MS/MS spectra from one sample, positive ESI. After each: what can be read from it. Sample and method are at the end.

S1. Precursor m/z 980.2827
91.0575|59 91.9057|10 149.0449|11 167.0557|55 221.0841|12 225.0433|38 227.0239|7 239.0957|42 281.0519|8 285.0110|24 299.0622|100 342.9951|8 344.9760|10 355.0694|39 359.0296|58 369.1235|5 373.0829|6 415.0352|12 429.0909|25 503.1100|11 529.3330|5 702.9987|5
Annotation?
Likely siloxane background ion. Estimated probability 0.95. RT 648 s.

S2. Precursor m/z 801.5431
81.0699|2[C6H9+] 85.0286|3[C4H5O2+] 91.9052|2 93.0696|2[C7H9+] 95.0857|4[C7H11+] 107.9462|2 121.1007|2[C9H13+] 184.0727|2[C9H12O4+•] 243.0816|2[C18H11O+] 519.2932|13 521.3058|3[C29H46O6P+] 523.3252|12 630.6402|2 714.5722|14 801.5440|100[C45H79NaO8P+ precursor]
Best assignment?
Tentatively the lipid PA 42:5 (C45H79O8P, [M+Na]+). Another ion of the same compound would help confirm this. Estimated probability 0.65. RT 645 s.

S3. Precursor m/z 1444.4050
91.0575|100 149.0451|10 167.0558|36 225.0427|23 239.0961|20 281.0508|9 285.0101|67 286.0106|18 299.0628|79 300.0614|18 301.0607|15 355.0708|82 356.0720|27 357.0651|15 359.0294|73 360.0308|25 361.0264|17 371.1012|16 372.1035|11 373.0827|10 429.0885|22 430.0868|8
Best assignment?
Likely siloxane background ion. Estimated probability 0.95. RT 646 s.

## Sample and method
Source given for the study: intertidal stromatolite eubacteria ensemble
MS platform: Q Exactive
Study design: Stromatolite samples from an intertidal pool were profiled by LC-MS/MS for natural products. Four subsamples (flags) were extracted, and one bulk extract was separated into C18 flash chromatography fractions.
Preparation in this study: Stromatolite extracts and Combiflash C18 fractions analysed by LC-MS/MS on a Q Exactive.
Flag: 1
Setting: intertidal pool
Material: stromatolite
Data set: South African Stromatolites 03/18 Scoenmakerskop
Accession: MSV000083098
